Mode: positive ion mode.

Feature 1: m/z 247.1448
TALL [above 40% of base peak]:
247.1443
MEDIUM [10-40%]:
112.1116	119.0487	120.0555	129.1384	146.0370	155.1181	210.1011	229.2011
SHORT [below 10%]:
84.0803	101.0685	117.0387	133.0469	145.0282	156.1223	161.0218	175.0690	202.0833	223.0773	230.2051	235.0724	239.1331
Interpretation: Fragments with one fitting formula: 129.1384 C7H17N2+, 112.1116 C7H14N+, 84.0803 C5H10N+. Possible markers: 84.0803 (lysine or pipecolate immonium). Formula: undetermined. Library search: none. Retention time: 2.5 min.

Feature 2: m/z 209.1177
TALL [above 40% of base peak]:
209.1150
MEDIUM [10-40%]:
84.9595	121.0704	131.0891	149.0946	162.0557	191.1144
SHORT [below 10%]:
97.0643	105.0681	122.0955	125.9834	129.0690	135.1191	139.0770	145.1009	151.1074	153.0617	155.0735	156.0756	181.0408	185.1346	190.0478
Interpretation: Best ion formula, uncertain: C12H17O3+. Retention time: 2.5 min.

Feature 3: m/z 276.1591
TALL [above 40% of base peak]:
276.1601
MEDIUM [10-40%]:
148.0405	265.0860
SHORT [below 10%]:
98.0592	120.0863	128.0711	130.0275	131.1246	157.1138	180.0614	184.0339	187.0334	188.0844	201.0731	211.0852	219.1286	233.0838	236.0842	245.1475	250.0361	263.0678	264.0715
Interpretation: Formula: undetermined. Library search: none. Retention time: 2.5 min.

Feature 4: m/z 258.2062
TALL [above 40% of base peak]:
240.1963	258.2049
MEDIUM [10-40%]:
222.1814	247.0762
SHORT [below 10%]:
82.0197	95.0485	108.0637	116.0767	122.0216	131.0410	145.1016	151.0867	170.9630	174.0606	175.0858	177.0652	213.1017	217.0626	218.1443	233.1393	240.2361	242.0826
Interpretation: Best ion formula, uncertain: C14H28NO3+. Retention time: 2.5 min.

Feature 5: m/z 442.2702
TALL [above 40% of base peak]:
442.2703 [precursor]
MEDIUM [10-40%]:
206.1184 [C12H16NO2+]
SHORT [below 10%]:
107.0488	112.1111	149.0600	205.1337 [C12H17N2O+]	207.1205	208.1245	220.1337 [C13H18NO2+]	223.1447 [C12H19N2O2+]	276.2068 [C16H26N3O+]	277.1924	278.1964	294.2180 [C16H28N3O2+]	295.2202	371.1998	425.2458 [C25H33N2O4+]	426.2472	440.1904
Interpretation: Likely formula C25H35N3O4 ([M+H]+, ion C25H36N3O4+). Likely class: Phenols. Confidence 0.88. Retention time: 2.6 min.
Possible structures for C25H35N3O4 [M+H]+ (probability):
  NCCCCN(CCCNC(=O)CCc1ccc(O)cc1)C(=O)CCc1ccc(O)cc1 (in silico), p=11%
  O=C(CCc1ccc(O)cc1)NCCCCNCCCNC(=O)CCc1ccc(O)cc1 (in silico), p=5%
  other, p=84%

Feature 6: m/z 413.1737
TALL [above 40% of base peak]:
250.1440 [C14H20NO3+]
MEDIUM [10-40%]:
123.0444 [C7H7O2+]	174.0923 [C11H12NO+]	202.1221 [C13H16NO+]	204.1403 [C10H22NOS+]	232.1321 [C14H18NO2+]	236.1283 [C13H18NO3+]	251.1438	253.1536 [C13H21N2O3+]
SHORT [below 10%]:
86.0967 [C5H12N+]	116.0722 [C5H10NO2+]	124.0392 [C6H6NO2+]	134.0599 [C8H8NO+]	162.0947 [C7H16NOS+]	165.0545 [C9H9O3+]	172.0792 [C8H14NOS+]	173.1317	205.1402	209.0857 [C8H17O4S+]	255.1333 [C12H19N2O4+]	405.6720	411.2029
Interpretation: Best ion formula, uncertain: C19H29N2O6S+. Confidence 0.53. Retention time: 2.6 min.

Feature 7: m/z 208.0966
TALL [above 40% of base peak]:
120.0814 [C8H10N+ phenylalanine immonium]
MEDIUM [10-40%]:
124.1151	134.0957 [C9H12N+]	162.0903 [C10H12NO+]	166.0859 [C9H12NO2+]	208.0973 [precursor]
SHORT [below 10%]:
103.0568	120.1044	121.0848	123.0476	132.0910	137.9963	149.0461	149.0592 [C9H9O2+ (piece *C(Cc1ccccc1)C(=O)O)]	149.1214	150.0651	163.0843	167.0703 [C9H11O3+]	167.1125	168.0621	190.0872 [C11H12NO2+]	206.0843
Interpretation: Likely N-acetylphenylalanine, CC(=O)NC(Cc1ccccc1)C(=O)O (C11H13NO3, [M+H]+). Confidence 0.70. Retention time: 2.6 min.
Possible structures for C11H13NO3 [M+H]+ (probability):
  N-acetylphenylalanine, CC(=O)NC(Cc1ccccc1)C(=O)O, p=70%
  other, p=30%

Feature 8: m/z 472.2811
TALL [above 40% of base peak]:
472.2807 [precursor]
MEDIUM [10-40%]:
206.1178 [C12H16NO2+]	236.1288 [C13H18NO3+]
SHORT [below 10%]:
137.0598 [C8H9O2+]	149.0623	207.1198	223.1430 [C12H19N2O2+]	235.1440 [C13H19N2O2+]	249.0718	250.1463	276.2053 [C16H26N3O+]	277.1951 [C21H25+]	294.2184	306.2195	307.2004 [C17H27N2O3+]	324.2272 [C17H30N3O3+]	439.1800	455.2594	456.2584	457.1823	470.2077	470.6796
Interpretation: Best ion formula, uncertain: C26H38N3O5+. Confidence 0.64. Retention time: 2.7 min.
Possible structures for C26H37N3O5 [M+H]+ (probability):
  COc1cc(CCC(=O)NCCCN(CCCCN)C(=O)CCc2ccc(O)cc2)ccc1O (in silico), p=7%
  COc1cc(CCC(=O)NCCCCNCCCNC(=O)CCc2ccc(O)cc2)ccc1O (in silico), p=3%
  other, p=90%

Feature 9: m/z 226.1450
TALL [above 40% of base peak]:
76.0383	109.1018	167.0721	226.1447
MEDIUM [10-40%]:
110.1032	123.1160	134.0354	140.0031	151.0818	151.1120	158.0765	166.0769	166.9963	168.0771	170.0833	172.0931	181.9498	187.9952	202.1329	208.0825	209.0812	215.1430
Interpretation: Best ion formula, uncertain: C12H20NO3+. Retention time: 2.7 min.

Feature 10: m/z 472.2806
TALL [above 40% of base peak]:
472.2804 [precursor]
MEDIUM [10-40%]:
206.1188 [C12H16NO2+]	236.1266 [C13H18NO3+]
SHORT [below 10%]:
137.0613 [C8H9O2+]	165.0982	179.0678 [C5H11N2O5+]	205.1348 [C12H17N2O+]	207.1232	220.1199	223.1401	235.1452 [C13H19N2O2+]	249.0701	250.1426 [C14H20NO3+]	253.1534 [C13H21N2O3+]	276.2076 [C16H26N3O+]	277.1947 [C21H25+]	294.2179 [C16H28N3O2+]	306.2182	307.2009 [C17H27N2O3+]	308.1894	324.2264 [C17H30N3O3+]	455.2583 [C26H35N2O5+]
Interpretation: Best ion formula, uncertain: C26H38N3O5+. Confidence 0.64. Retention time: 2.7 min.
Possible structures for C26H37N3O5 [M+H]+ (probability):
  COc1cc(CCC(=O)NCCCN(CCCCN)C(=O)CCc2ccc(O)cc2)ccc1O (in silico), p=7%
  COc1cc(CCC(=O)NCCCCNCCCNC(=O)CCc2ccc(O)cc2)ccc1O (in silico), p=3%
  other, p=90%

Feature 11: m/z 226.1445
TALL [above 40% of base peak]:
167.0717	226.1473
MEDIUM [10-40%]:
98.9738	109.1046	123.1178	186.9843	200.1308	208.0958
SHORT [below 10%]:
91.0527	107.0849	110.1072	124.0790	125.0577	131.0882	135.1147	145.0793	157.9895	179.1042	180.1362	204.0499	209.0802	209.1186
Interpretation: Precursor loses NH3 to 209.1186, C3H9N to 167.0717. Fragments with one fitting formula: 123.1178 C9H15+. Formula: undetermined. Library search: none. Retention time: 2.7 min.

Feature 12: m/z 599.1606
TALL [above 40% of base peak]:
181.0509 [C9H9O4+]
MEDIUM [10-40%]:
182.0546	209.0799 [C11H13O4+]	355.1053 [C16H19O9+]
SHORT [below 10%]:
85.0277 [C4H5O2+]	167.0685 [C9H11O3+]	168.0754	199.1153	255.1190	276.1431	303.1365	317.1170 [C21H17O3+]	357.1067	370.1478	397.0829	406.1908	480.2919	501.7638	582.1887	594.1832	596.3389	597.2539
Interpretation: Best ion formula, uncertain: C26H31O16+. Confidence 0.57. Retention time: 2.7 min.

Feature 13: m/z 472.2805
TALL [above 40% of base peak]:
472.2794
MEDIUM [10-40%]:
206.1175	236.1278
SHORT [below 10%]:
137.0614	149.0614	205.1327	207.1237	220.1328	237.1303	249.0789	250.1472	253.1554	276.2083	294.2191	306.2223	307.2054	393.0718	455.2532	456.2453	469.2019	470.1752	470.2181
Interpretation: Precursor loses NH3 to 455.2532. Formula: undetermined. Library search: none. Retention time: 2.7 min.

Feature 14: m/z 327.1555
TALL [above 40% of base peak]:
222.1130 [C12H16NO3+]	292.1199 [C15H18NO5+]
MEDIUM [10-40%]:
81.0719	160.0404 [C9H6NO2+]	162.0564 [C9H8NO2+]	166.0565	178.1249	223.1140	224.1297 [C12H18NO3+]	234.1166	242.1416	250.1067 [C13H16NO4+]	255.1610 [C14H23O4+]	264.1186	267.1338 [C13H19N2O4+]	274.1171	282.1519	291.1570	293.1188	310.1303 [C15H20NO6+]	325.1214
SHORT [below 10%]:
302.0986
Interpretation: Best ion formula, uncertain: C15H23N2O6+. A better scan would help confirm this. Confidence 0.76. Retention time: 2.7 min.

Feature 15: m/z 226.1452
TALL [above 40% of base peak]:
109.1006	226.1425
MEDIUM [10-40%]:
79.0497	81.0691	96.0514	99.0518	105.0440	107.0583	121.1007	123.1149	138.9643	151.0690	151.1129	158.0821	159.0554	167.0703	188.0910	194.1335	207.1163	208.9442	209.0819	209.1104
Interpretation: Composition C12H20NO3+; not identified further. A better scan would help confirm this. Retention time: 2.7 min.

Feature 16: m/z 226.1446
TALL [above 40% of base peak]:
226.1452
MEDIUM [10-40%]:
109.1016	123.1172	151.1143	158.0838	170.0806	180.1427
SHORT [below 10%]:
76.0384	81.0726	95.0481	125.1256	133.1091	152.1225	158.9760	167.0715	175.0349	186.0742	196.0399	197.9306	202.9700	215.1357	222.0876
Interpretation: Composition C12H20NO3+; not identified further. Retention time: 2.8 min.

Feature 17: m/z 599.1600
TALL [above 40% of base peak]:
181.0501 [C9H9O4+]
MEDIUM [10-40%]:
209.0808 [C11H13O4+]
SHORT [below 10%]:
147.1179	158.0812	167.0684 [C9H11O3+]	168.0759	182.0522	194.0549	206.1201	210.0868	216.0310	229.1584	254.0389	355.1076	401.1110	412.9338	437.2052	477.1425	499.3248	581.1451 [C26H29O15+]	581.3351	582.1554
Interpretation: Best ion formula, uncertain: C26H31O16+. Confidence 0.68. Retention time: 2.8 min.

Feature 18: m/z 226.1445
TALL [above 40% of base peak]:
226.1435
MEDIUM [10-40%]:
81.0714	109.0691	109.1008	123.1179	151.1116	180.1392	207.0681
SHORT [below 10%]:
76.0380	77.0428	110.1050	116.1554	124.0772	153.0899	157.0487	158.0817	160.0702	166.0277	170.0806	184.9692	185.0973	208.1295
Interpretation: Composition C12H20NO3+; not identified further. Retention time: 2.8 min.

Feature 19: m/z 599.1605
TALL [above 40% of base peak]:
181.0498 [C9H9O4+]
MEDIUM [10-40%]:
182.0568	209.0817 [C11H13O4+]
SHORT [below 10%]:
97.0691	153.0554 [C8H9O3+]	157.1027	166.0266	167.0696 [C9H11O3+]	181.0058	183.0533	194.0585	206.1166	210.0853	229.1555	355.1054 [C16H19O9+]	368.0239	401.1046	421.1060	581.1492	582.1504	596.2369	597.3284
Interpretation: Best ion formula, uncertain: C26H31O16+. Confidence 0.53. Retention time: 2.8 min.

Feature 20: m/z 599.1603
TALL [above 40% of base peak]:
181.0501 [C9H9O4+]
MEDIUM [10-40%]:
167.0714 [C9H11O3+]	209.0816 [C11H13O4+]
SHORT [below 10%]:
153.0518	171.0667	182.0528	210.0839	355.0998	356.1082	401.1135	581.1500 [C26H29O15+]
Interpretation: Best ion formula, uncertain: C26H31O16+. Confidence 0.53. Retention time: 2.8 min.

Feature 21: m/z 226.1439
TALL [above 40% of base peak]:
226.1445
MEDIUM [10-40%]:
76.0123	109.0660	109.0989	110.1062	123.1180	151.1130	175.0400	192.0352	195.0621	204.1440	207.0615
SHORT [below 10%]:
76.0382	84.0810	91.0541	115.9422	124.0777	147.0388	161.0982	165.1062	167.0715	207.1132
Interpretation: Best ion formula, uncertain: C12H20NO3+. Retention time: 2.8 min.

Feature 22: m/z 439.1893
TALL [above 40% of base peak]:
256.0578 [C14H10NO4+]	439.1860 [precursor]
MEDIUM [10-40%]:
136.0764 [C8H10NO+]	140.0744	147.0461	159.1190	166.0844 [C9H12NO2+]	172.1121 [C12H14N+]	181.0441 [C4H9N2O6+]	193.0631 [C14H9O+]	201.0541 [C12H9O3+]	209.0175 [C8H5N2O5+]	223.1449 [C12H19N2O2+]	258.1072	263.0735	271.1464	297.1016	299.1097	323.0941	377.1890 [C23H25N2O3+]	398.0704	437.1804
Interpretation: Best ion formula, uncertain: C24H27N2O6+. A better scan would help confirm this. Confidence 0.73. Retention time: 2.8 min.

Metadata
Source: Mus musculus
MS platform: maXis
Study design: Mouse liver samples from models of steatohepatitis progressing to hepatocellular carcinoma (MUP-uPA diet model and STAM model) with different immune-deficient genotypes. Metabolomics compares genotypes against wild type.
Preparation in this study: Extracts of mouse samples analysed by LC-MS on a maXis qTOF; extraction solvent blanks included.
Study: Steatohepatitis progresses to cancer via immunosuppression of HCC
